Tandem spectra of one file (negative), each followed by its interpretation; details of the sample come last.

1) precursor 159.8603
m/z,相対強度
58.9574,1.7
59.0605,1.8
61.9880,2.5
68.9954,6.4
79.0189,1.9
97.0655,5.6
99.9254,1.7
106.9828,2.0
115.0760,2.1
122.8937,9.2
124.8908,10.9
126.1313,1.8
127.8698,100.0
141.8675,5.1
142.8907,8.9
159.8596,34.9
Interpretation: Likely inorganic or metal-containing ion. Estimated probability 0.80. tR 105 s. Collision energy 35.

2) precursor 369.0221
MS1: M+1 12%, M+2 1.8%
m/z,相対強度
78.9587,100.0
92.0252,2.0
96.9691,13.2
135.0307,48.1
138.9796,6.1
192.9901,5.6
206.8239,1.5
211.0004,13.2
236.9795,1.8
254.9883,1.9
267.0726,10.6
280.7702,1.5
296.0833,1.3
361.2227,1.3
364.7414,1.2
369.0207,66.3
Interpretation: [M+Na-2H]- of C10H13N4O8P, probably Inosine-5'-monophosphate, O=c1nc[nH]c2c1ncn2C1OC(COP(=O)(O)O)C(O)C1O. Likely class: Purine nucleotides. This ion alone may not settle the call. Estimated probability 0.85. tR 110 s. Collision energy 35.
Assigned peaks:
  m/z 369.0207 C10H11N4NaO8P- (precursor)
  m/z 267.0726 C10H11N4O5- (*OCC1OC(n2cnc3c(=O)nc[nH]c32)C(O)C1O)
  m/z 138.9796 C2H4O5P-
  m/z 96.9691 H2O4P- dihydrogen phosphate
  m/z 78.9587 O3P- metaphosphate

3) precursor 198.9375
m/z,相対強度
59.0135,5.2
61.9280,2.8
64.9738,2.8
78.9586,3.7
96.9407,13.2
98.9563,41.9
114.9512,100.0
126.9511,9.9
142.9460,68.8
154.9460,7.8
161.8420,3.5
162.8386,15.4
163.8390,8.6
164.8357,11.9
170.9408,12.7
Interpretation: Likely inorganic or metal-containing ion. Estimated probability 0.80. tR 148 s. Collision energy 35.

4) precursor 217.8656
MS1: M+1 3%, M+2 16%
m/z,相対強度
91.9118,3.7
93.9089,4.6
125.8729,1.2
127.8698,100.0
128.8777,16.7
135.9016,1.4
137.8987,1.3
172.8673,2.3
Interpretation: Likely inorganic or metal-containing ion. Estimated probability 0.80. tR 181 s. Collision energy 35.

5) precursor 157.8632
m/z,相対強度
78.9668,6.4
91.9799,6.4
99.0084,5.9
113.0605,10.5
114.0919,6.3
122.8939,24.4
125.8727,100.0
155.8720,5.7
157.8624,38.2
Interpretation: Not annotated. tR 185 s. Collision energy 35.

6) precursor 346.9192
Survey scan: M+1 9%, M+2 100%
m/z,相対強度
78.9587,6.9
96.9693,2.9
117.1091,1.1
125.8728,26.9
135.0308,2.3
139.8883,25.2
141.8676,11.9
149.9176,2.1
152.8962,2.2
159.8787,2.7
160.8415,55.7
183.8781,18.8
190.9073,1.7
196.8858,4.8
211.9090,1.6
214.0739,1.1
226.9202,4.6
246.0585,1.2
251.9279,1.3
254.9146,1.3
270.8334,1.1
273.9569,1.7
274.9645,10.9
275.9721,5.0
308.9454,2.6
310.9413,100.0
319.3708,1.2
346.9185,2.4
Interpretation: Likely inorganic or metal-containing ion. Estimated probability 0.80. tR 193 s. Collision energy 35.

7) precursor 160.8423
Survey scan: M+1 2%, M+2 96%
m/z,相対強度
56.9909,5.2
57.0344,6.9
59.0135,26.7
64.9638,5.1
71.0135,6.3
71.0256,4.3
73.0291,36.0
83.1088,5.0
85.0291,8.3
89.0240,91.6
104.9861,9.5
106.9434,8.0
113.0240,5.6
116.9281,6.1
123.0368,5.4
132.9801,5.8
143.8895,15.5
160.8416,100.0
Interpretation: Unassigned. tR 235 s. Collision energy 35.

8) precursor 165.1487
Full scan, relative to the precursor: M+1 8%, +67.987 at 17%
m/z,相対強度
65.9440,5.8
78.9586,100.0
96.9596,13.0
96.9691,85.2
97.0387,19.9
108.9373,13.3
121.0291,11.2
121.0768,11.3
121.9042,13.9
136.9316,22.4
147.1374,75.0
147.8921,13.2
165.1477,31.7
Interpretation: Losses from the precursor: H2O to 147.1374. tR 240 s. Collision energy 35.

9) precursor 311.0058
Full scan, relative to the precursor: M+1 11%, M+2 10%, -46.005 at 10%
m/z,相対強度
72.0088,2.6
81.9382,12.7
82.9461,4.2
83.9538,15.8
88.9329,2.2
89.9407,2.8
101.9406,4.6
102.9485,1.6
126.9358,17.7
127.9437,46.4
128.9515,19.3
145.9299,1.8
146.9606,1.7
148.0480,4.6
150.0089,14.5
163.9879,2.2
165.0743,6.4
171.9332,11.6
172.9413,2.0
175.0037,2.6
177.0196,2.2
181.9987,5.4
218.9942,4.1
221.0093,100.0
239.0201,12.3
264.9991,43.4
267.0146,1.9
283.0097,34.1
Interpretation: Losses from the precursor: CO to 283.0097, CH2O2 to 264.9991. tR 251 s. Collision energy 35.

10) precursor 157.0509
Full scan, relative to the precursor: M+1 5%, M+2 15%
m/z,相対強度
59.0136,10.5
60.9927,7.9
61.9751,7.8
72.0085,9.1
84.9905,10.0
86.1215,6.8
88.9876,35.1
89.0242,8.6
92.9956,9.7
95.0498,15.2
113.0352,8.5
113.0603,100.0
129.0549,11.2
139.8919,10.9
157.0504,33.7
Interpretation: Tentative composition C7H9O4-. Estimated probability 0.90. tR 302 s. Collision energy 35.
Possible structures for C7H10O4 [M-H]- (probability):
  2-Propylidenebutanedioic acid, CCC=C(CC(=O)O)C(=O)O, p=8%
  hept-2-enedioic acid, O=C(O)C=CCCCC(=O)O, p=7%
  other, p=85%
Assigned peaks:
  m/z 157.0504 C7H9O4- (precursor)
  m/z 129.0549 C6H9O3-
  m/z 113.0603 C6H9O2-
  m/z 95.0498 C6H7O-
  m/z 89.0242 C3H5O3-
  m/z 88.9876 C2HO4-
  m/z 60.9927 CHO3-
  m/z 59.0136 C2H3O2-

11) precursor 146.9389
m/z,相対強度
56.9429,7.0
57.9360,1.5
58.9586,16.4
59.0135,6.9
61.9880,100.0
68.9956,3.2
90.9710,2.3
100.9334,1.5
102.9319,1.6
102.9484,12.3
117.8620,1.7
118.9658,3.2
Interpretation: No confident match or formula. The spectrum may be mixed. tR 303 s. Collision energy 35.

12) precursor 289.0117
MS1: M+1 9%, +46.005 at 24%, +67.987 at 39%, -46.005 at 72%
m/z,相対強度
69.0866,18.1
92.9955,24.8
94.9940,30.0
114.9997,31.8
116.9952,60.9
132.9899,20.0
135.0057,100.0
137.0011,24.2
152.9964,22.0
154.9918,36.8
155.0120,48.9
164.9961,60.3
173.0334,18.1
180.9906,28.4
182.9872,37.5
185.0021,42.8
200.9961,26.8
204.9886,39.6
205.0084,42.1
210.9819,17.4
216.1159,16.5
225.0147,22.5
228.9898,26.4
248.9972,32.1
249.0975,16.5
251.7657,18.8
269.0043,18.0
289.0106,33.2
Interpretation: Losses from the precursor: HF to 269.0043, C2H4O2 to 228.9898. tR 403 s. Collision energy 35.

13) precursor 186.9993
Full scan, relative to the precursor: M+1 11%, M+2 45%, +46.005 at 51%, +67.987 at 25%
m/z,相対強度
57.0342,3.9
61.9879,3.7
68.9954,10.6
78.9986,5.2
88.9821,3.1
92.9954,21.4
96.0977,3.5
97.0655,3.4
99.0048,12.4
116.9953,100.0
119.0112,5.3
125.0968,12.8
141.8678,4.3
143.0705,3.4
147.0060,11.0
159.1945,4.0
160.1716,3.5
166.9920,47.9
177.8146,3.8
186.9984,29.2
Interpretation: Tentative composition C6HF6-. Estimated probability 0.80. tR 407 s. Collision energy 35.
Assigned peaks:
  m/z 186.9984 C6HF6- (precursor)
  m/z 166.9920 C6F5-
  m/z 116.9953 C5F3-
  m/z 99.0048 C5HF2-
  m/z 92.9954 C3F3-
  m/z 68.9954 CF3-

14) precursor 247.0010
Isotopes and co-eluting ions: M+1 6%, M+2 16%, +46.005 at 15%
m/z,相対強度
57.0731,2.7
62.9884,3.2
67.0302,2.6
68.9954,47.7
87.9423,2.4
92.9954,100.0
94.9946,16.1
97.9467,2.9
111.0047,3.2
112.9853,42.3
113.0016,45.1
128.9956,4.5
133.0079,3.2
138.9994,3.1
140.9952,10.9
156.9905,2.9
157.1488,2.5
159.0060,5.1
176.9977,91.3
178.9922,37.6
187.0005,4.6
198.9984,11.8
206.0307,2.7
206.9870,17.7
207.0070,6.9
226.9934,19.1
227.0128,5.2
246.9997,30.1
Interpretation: The ion is C8H2F7O-. A better scan would help confirm this. tR 408 s. Collision energy 35.

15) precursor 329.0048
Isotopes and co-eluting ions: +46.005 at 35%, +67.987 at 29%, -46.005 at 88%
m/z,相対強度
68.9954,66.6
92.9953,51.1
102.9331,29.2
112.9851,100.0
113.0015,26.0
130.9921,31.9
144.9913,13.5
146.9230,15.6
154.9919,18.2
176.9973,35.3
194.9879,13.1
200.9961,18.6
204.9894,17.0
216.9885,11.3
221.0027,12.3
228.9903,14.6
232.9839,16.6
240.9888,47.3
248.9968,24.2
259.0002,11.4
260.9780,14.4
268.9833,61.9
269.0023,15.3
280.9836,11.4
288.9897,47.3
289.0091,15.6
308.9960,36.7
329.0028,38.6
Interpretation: Losses from the precursor: HF to 308.9960, C2H4O2 to 268.9833. tR 452 s. Collision energy 35.

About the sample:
Species: Homo sapiens
Instrument: Thermo Orbitrap Fusion Lumos Tribrid
This injection: method: reversed-phase negative mode; clinical group: leukemia; material: pre-infusion CD19 CAR-T cells; outcome: Long term responders; sample source: CAR-T cells
Project: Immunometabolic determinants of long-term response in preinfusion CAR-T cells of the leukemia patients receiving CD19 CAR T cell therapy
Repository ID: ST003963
